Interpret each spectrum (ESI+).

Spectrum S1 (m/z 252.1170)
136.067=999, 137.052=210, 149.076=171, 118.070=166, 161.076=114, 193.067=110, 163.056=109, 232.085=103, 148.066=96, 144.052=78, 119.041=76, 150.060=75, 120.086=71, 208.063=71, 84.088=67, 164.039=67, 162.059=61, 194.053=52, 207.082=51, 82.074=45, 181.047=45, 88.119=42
Ranked ion formulas (unconfirmed): C12H18N3OS+ 0.12. tR 0.8 min.

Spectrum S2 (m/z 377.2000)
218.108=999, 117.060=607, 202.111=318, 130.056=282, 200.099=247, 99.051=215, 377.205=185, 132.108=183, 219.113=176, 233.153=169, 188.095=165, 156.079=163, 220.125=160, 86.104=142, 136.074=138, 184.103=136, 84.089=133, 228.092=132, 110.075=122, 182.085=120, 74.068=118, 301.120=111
Ranked ion formulas (unconfirmed): C20H30N2O3P+ 0.56. The first would be C20H29N2O3P as [M+H]+. tR 3.1 min.

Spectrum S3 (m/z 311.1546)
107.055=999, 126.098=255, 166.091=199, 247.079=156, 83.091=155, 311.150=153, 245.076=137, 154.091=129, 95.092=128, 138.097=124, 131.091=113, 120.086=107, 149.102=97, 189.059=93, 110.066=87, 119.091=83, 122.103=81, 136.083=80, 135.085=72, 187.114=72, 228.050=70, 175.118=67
Precursor loses C6H12O6 to 131.091. tR 3.9 min.

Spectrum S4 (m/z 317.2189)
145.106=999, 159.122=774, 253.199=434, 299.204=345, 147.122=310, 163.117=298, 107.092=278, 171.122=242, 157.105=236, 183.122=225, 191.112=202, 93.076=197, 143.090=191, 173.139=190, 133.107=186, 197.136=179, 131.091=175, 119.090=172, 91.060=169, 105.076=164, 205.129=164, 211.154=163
Ranked ion formulas (unconfirmed): C17H33O3S+ 0.22. tR 3.9 min.

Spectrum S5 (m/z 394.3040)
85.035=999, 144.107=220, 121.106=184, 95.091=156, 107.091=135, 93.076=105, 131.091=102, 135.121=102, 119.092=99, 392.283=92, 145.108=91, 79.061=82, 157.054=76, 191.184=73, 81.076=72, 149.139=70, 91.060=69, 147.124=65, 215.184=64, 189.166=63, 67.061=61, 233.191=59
Fragments with one fitting formula: 149.139 C5H17N4O+, 147.124 C5H15N4O+. tR 6.0 min.

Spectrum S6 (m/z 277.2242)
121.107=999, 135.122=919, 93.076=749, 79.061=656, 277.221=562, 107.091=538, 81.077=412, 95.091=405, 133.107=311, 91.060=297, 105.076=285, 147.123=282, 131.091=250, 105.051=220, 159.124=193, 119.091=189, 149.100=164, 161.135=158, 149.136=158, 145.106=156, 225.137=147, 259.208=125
Fragments with one fitting formula: 159.124 C6H15N4O+. tR 6.3 min.

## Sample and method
Source: Mus musculus
MS platform: impact
Sample metadata: health: Chagas disease (infected); time: day 24 post-infection; extract: 50% methanol; infection phase: post; material: feces; method: LC-MS C18 positive ESI, maXis Impact; treatment: Trypanosoma cruzi infection (CL+Luc); latitude and longitude as deposited: 32.84 N, 117.26 W
